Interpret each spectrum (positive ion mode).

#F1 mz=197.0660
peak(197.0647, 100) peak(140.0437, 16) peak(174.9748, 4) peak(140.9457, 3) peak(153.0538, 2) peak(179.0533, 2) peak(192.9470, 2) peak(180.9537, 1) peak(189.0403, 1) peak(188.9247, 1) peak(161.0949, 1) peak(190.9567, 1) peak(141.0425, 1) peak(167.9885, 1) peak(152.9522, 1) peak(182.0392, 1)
[M+H]+ of C7H8N4O3; a weak lead is 1,7-dimethyluric acid, Cn1c(=O)[nH]c2[nH]c(=O)n(C)c2c1=O or something close to it. Retention 84 s.
Annotated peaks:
197.0647: C7H9N4O3+ precursor
140.0437: C5H6N3O2+ (loss of C2H3NO)
Ranked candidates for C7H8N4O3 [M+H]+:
0.34 1,7-dimethyluric acid, Cn1c(=O)[nH]c2[nH]c(=O)n(C)c2c1=O
0.06 1,9-dimethyluric acid, Cn1c(=O)[nH]c2c([nH]c(=O)n2C)c1=O
0.60 not listed

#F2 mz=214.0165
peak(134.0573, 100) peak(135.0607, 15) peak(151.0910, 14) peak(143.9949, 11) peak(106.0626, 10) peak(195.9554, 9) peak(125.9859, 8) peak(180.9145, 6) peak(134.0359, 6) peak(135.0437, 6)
Ion formula C8H8NO4S+; adduct and structure open. A better scan would help confirm this. Much of the strong signal is not assigned to this ion. Retention 87 s.

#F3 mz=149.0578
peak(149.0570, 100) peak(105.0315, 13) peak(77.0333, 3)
Ion formula probably C7H10NaO2+. A better scan would help confirm this. Retention 97 s.

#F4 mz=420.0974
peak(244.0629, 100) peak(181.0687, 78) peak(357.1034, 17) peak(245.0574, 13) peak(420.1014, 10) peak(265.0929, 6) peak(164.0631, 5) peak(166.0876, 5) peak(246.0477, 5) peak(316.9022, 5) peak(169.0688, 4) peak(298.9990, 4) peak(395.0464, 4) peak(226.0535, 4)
Neutral losses: C6H8O6 to 244.0629. Formula: undetermined. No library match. Retention 113 s.

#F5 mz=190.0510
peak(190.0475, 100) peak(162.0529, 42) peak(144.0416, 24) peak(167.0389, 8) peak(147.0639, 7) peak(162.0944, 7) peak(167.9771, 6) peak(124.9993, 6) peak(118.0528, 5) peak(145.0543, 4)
Ion formula C10H8NO3+; adduct and structure open. A better scan would help confirm this. Retention 118 s.

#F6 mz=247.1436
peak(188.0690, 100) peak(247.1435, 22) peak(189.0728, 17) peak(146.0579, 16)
Ion formula probably C14H19N2O2+. A better scan would help confirm this. Retention 119 s.
Annotated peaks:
247.1435: C14H19N2O2+ precursor
188.0690: C11H10NO2+ (loss of C3H9N)
146.0579: C9H8NO+

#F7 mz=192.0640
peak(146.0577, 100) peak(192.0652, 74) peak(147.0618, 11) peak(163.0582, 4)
Likely formula C10H9NO3 ([M+H]+, ion C10H10NO3+). A better scan would help confirm this. Retention 120 s.
Annotated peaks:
192.0652: C10H10NO3+ precursor
146.0577: C9H8NO+ (loss of CH2O2)
Ranked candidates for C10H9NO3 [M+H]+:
0.46 5-hydroxyindole-3-acetic acid, O=C(O)Cc1c[nH]c2ccc(O)cc12
0.04 (2-oxo-2,3-dihydro-1H-indol-3-yl)acetic acid, O=C(O)CC1C(O)=Nc2ccccc21
0.50 not listed

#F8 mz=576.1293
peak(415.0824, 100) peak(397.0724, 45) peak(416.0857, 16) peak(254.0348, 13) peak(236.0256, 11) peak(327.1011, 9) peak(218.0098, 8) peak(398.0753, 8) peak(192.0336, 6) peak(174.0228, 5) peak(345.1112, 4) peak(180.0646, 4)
Ranked ion formulas (unconfirmed): C33H22NO9+ (score 0.16, explains 96%). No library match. Retention 123 s.

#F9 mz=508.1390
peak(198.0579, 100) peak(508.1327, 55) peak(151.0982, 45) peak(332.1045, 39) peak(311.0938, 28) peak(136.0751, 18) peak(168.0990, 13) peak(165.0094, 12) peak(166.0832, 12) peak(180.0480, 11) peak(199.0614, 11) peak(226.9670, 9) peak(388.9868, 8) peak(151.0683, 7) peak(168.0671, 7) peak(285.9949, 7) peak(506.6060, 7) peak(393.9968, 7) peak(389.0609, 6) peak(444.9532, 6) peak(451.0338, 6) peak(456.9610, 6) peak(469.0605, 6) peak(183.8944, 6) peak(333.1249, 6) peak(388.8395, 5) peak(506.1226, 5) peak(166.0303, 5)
Ion formula probably C22H26N3O9S+. Retention 127 s.
Annotated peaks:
508.1327: C22H26N3O9S+ precursor
393.9968: C14H8N3O9S+
332.1045: C16H18N3O3S+
311.0938: C15H19O5S+
168.0671: C5H14NO3S+
166.0303: C8H8NOS+
165.0094: C7H5N2OS+
136.0751: C8H10NO+
Ranked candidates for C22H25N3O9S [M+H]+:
0.14 COc1c(C)cnc(CS(=O)c2nc3ccc(OC4OC(C(=O)O)C(O)C(O)C4O)cc3[nH]2)c1C (in silico)
0.86 not listed

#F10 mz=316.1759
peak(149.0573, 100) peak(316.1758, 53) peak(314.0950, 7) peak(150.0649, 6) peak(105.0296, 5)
Likely 2-[2-[2-(2-hydroxyethoxy)ethoxy]ethoxy]ethyl benzoate, O=C(OCCOCCOCCOCCO)c1ccccc1 (C15H22O6, [M+NH4]+). A better scan would help confirm this. Retention 127 s.
Annotated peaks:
316.1758: C15H26NO6+ precursor
149.0573: C9H9O2+
Ranked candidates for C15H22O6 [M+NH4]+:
0.70 2-[2-[2-(2-hydroxyethoxy)ethoxy]ethoxy]ethyl benzoate, O=C(OCCOCCOCCOCCO)c1ccccc1
0.30 not listed

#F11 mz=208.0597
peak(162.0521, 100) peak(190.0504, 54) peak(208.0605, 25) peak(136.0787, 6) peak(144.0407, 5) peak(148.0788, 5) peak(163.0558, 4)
Ion formula C10H10NO4+; adduct and structure open. A better scan would help confirm this. Retention 128 s.

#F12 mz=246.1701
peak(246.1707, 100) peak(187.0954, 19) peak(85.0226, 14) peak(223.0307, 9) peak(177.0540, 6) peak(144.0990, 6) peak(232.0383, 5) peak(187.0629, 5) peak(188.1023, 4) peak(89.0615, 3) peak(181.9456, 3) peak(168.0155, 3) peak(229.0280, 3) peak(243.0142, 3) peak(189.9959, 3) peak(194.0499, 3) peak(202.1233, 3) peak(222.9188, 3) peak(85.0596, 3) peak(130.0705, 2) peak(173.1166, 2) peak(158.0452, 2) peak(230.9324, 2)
Ion formula C12H24NO4+; adduct and structure open. A better scan would help confirm this. Retention 128 s.

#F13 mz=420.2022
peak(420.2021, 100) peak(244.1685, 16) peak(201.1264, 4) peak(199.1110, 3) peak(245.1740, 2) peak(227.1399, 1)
[M+H]+ of C22H29NO7; a weak lead is O=C(O)C1OC(Oc2ccc3c(c2)C24CCCCC2C(C3)NCC4)C(O)C(O)C1O or something close to it. Retention 129 s.
Annotated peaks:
420.2021: C22H30NO7+ precursor
244.1685: C16H22NO+
227.1399: C16H19O+
201.1264: C14H17O+
199.1110: C14H15O+
Ranked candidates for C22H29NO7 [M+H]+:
0.68 O=C(O)C1OC(Oc2ccc3c(c2)C24CCCCC2C(C3)NCC4)C(O)C(O)C1O
0.04 O=C(O)C1OC(Oc2ccc3c(c2)C24CCNC(CC2)CC4CC3)C(O)C(O)C1O
0.28 not listed

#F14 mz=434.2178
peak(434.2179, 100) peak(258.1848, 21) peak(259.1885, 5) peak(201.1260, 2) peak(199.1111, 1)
[M+H]+ of C23H31NO7; a weak lead is dextrorphan O-glucuronide, CN1CCC23CCCCC2C1Cc1ccc(OC2OC(C(=O)O)C(O)C(O)C2O)cc13 or something close to it. Retention 131 s.
Annotated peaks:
434.2179: C23H32NO7+ precursor
258.1848: C17H24NO+
201.1260: C14H17O+
199.1111: C14H15O+
Ranked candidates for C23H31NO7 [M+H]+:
0.68 dextrorphan O-glucuronide, CN1CCC23CCCCC2C1Cc1ccc(OC2OC(C(=O)O)C(O)C(O)C2O)cc13
0.03 C[N+]1(C2OC(C(=O)[O-])C(O)C(O)C2O)CCC23CCCCC2C1Cc1ccc(O)cc13 (in silico)
0.29 not listed

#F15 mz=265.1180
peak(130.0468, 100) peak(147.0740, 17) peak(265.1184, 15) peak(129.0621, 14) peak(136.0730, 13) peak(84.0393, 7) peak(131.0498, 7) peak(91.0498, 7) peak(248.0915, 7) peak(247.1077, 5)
Phenylacetylglutamine, NC(=O)CCC(NC(=O)Cc1ccccc1)C(=O)O; C13H16N2O4, [M+H]+. No standard was run. Much of the strong signal is not assigned to this ion. Retention 131 s.

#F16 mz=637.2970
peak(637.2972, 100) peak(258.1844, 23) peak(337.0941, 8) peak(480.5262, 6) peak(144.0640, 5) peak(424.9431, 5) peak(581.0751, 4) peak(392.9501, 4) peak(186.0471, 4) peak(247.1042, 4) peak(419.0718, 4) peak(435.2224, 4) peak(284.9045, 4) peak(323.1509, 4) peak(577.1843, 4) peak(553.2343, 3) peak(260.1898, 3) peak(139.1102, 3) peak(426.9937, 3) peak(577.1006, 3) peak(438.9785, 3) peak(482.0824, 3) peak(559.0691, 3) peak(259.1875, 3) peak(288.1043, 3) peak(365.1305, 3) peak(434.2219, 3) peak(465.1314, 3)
Likely formula C31H44N2O12 ([M+H]+, ion C31H45N2O12+). A better scan would help confirm this. Retention 134 s.
Annotated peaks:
637.2972: C31H45N2O12+ precursor
553.2343: C26H37N2O11+ (loss of C5H8O)
435.2224: C20H35O10+
434.2219: C16H36NO12+
365.1305: C17H21N2O7+
337.0941: C22H13N2O2+
258.1844: C17H24NO+
144.0640: C6H10NO3+
139.1102: C9H15O+

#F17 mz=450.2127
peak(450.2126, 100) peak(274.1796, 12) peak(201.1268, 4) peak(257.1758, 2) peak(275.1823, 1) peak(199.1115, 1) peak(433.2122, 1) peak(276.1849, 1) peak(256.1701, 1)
Likely formula C23H31NO8 ([M+H]+, ion C23H32NO8+). Retention 135 s.
Annotated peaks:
450.2126: C23H32NO8+ precursor
274.1796: C17H24NO2+
256.1701: C17H22NO+
201.1268: C14H17O+
199.1115: C14H15O+
Ranked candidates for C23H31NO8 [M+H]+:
0.11 C[N+]1([O-])CCC23CCCCC2C1Cc1ccc(OC2OC(C(=O)O)C(O)C(O)C2O)cc13 (in silico)
0.11 CN1CCC23CCCCC2C1C(O)c1ccc(OC2OC(C(=O)O)C(O)C(O)C2O)cc13
0.78 not listed

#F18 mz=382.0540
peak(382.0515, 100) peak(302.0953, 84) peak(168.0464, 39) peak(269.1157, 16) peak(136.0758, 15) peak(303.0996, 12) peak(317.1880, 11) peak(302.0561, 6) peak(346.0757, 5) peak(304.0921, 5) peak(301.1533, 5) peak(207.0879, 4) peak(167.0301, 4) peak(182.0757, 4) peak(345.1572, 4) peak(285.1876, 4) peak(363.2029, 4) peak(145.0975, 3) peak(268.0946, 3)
Likely formula C15H15N3O5S2 ([M+H]+, ion C15H16N3O5S2+). Retention 136 s.
Annotated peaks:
382.0515: C15H16N3O5S2+ precursor
304.0921: C14H14N3O5+ (loss of CH2S2)
302.0953: C15H16N3O2S+ (loss of SO3)
302.0561: C14H12N3O3S+ (loss of CH4O2S)
168.0464: C8H10NOS+
136.0758: C8H10NO+
Ranked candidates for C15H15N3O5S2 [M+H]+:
0.15 COc1ccnc(CSc2nc3c(OS(=O)(=O)O)cccc3[nH]2)c1C (in silico)
0.04 COc1ccnc(CSc2nc3ccc(OS(=O)(=O)O)cc3[nH]2)c1C (in silico)
0.81 not listed

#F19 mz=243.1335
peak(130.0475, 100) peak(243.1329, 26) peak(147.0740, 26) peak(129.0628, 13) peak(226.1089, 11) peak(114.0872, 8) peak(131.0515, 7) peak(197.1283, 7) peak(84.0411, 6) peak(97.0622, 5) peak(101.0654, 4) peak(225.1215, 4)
Likely formula C11H18N2O4 ([M+H]+, ion C11H19N2O4+). Much of the strong signal is not assigned to this ion. Retention 137 s.

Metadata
Organism: Homo sapiens
Mass spectrometer: maXis
Study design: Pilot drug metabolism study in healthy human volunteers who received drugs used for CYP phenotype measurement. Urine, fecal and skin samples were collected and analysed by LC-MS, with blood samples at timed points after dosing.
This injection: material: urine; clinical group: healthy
Dataset: DrugMetabolism
